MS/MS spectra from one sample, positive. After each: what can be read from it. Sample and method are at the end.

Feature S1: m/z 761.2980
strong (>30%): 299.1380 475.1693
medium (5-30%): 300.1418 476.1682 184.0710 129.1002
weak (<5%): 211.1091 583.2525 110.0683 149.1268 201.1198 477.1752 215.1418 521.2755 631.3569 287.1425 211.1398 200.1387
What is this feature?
[M+H]+ of C39H44N4O12; a weak lead is Bilirubin glucuronide, C=CC1=C(C)C(=Cc2[nH]c(Cc3[nH]c(C=C4NC(=O)C(C)=C4C=C)c(C)c3CCC(=O)O)c(CCC(=O)OC3OC(C(=O)O)C(O)C(O)C3O)c2C)NC1=O or something close to it. Estimated probability 0.52. Retention 7.2 min.
Ranked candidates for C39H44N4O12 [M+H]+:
- Bilirubin glucuronide, C=CC1=C(C)C(=Cc2[nH]c(Cc3[nH]c(C=C4NC(=O)C(C)=C4C=C)c(C)c3CCC(=O)O)c(CCC(=O)OC3OC(C(=O)O)C(O)C(O)C3O)c2C)NC1=O 0.23
- mono(glucosyluronic acid)bilirubin, C=CC1=C(C)C(=Cc2[nH]c(Cc3[nH]c(C=C4NC(=O)C(C)=C4C=C)c(C)c3CCC(=O)OC3OC(C(=O)O)C(O)C(O)C3O)c(CCC(=O)O)c2C)NC1=O 0.21
- C=CC1=C(C)C(=Cc2[nH]c(Cc3[nH]c(C=C4NC(=O)C(C)=C4C=C)c(C)c3CCC(=O)O)c(CCC(=O)OC3C(O)C(O)OC(C(=O)O)C3O)c2C)NC1=O 0.03
- C=CC1=C(C)C(=Cc2[nH]c(Cc3[nH]c(C=C4NC(=O)C(C)=C4C=C)c(C)c3CCC(=O)O)c(CCC(=O)OC3C(O)OC(C(=O)O)C(O)C3O)c2C)NC1=O 0.03
- none of these 0.50
Peak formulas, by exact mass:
- 476.1682 C27H26NO7+
- 475.1693 C23H27N2O9+
- 299.1380 C17H19N2O3+
- 184.0710 C7H10N3O3+

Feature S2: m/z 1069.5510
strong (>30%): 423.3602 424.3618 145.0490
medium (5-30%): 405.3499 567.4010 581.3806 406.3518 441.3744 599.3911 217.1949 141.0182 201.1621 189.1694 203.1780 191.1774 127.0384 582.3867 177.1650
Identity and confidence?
Likely Soyasaponin bg, CC1=C(O)C(=O)CC(OC2CC(C)(C)CC3C4=CCC5C6(C)CCC(OC7OC(C(=O)O)C(O)C(O)C7OC7OC(CO)C(O)C(O)C7OC7OC(C)C(O)C(O)C7O)C(C)(CO)C6CCC5(C)C4(C)CCC23C)O1 or a close isomer (C54H84O21, [M+H]+). Estimated probability 0.70. Retention 7.3 min.
Ranked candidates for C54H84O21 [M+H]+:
- Soyasaponin bg, CC1=C(O)C(=O)CC(OC2CC(C)(C)CC3C4=CCC5C6(C)CCC(OC7OC(C(=O)O)C(O)C(O)C7OC7OC(CO)C(O)C(O)C7OC7OC(C)C(O)C(O)C7O)C(C)(CO)C6CCC5(C)C4(C)CCC23C)O1 0.70
- none of these 0.30
Peak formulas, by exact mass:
- 599.3911 C36H55O7+
- 423.3602 C30H47O+
- 405.3499 C30H45+
- 217.1949 C16H25+
- 203.1780 C15H23+
- 201.1621 C15H21+
- 191.1774 C14H23+
- 145.0490 C6H9O4+
- 141.0182 C6H5O4+
- 127.0384 C6H7O3+

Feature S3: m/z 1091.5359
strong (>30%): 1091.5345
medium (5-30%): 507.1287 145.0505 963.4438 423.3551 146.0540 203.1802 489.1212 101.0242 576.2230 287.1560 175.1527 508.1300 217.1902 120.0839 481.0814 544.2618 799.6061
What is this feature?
Likely Soyasaponin bg, CC1=C(O)C(=O)CC(OC2CC(C)(C)CC3C4=CCC5C6(C)CCC(OC7OC(C(=O)O)C(O)C(O)C7OC7OC(CO)C(O)C(O)C7OC7OC(C)C(O)C(O)C7O)C(C)(CO)C6CCC5(C)C4(C)CCC23C)O1 or a close isomer (C54H84O21, [M+Na]+). Retention 7.3 min.

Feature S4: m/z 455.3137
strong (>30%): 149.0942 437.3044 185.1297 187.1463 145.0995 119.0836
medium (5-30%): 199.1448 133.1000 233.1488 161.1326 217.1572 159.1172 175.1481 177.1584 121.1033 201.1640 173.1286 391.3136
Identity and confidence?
Tentative composition C29H43O4+. This scan alone may not settle the call. Much of the strong signal is not assigned to this ion. Retention 7.4 min.

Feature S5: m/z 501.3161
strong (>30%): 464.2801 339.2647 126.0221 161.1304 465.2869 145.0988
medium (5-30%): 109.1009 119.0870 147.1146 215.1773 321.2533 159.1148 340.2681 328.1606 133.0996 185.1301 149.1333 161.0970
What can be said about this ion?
The ion is C30H45O6+. This scan alone may not settle the call. Much of the strong signal is not assigned to this ion. Retention 7.4 min.

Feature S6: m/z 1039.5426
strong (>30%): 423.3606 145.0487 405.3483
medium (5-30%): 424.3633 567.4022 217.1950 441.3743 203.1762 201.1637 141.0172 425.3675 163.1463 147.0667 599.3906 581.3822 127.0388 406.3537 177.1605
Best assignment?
Likely 3-Rha(1-2)Ara(1-2)GluA-22-DDMP Soyasaponenol B (NMR), CC1=C(O)C(=O)CC(OC2CC(C)(C)CC3C4=CCC5C6(C)CCC(OC7OC(C(=O)O)C(O)C(O)C7OC7OCC(O)C(O)C7OC7OC(C)C(O)C(O)C7O)C(C)(CO)C6CCC5(C)C4(C)CCC23C)O1 or a close isomer (C53H82O20, [M+H]+). Class: Organooxygen compounds. Estimated probability 0.79. Retention 7.4 min.
Ranked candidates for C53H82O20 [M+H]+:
- 3-Rha(1-2)Ara(1-2)GluA-22-DDMP Soyasaponenol B (NMR), CC1=C(O)C(=O)CC(OC2CC(C)(C)CC3C4=CCC5C6(C)CCC(OC7OC(C(=O)O)C(O)C(O)C7OC7OCC(O)C(O)C7OC7OC(C)C(O)C(O)C7O)C(C)(CO)C6CCC5(C)C4(C)CCC23C)O1 0.79
- none of these 0.21
Peak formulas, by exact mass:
- 599.3906 C36H55O7+
- 581.3822 C36H53O6+
- 423.3606 C30H47O+
- 405.3483 C30H45+
- 217.1950 C16H25+
- 201.1637 C15H21+
- 163.1463 C12H19+
- 145.0487 C6H9O4+
- 141.0172 C6H5O4+
- 127.0388 C6H7O3+

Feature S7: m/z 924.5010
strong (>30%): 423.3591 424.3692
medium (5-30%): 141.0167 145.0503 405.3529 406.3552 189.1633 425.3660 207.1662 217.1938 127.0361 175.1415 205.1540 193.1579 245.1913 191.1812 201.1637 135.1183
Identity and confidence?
Tentative composition C50H74N3O11S+. Estimated probability 0.52. Retention 7.5 min.
Peak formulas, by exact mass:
- 245.1913 C14H29OS+
- 217.1938 C16H25+
- 205.1540 C9H21N2O3+
- 201.1637 C15H21+
- 193.1579 C13H21O+
- 189.1633 C14H21+
- 141.0167 C6H5O4+

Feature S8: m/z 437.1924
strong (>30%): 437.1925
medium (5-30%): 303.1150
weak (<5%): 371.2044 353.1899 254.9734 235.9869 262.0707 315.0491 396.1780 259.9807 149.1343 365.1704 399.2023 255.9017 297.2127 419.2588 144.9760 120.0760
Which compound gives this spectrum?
Tentative composition C24H30NaO6+. Another ion of the same compound would help confirm this. Retention 7.8 min.

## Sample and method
Sample origin: Mus musculus
Mass spectrometer: maXis
Preparation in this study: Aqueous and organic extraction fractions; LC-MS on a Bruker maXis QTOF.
Extract: aqueous
Project: Mouse dataset
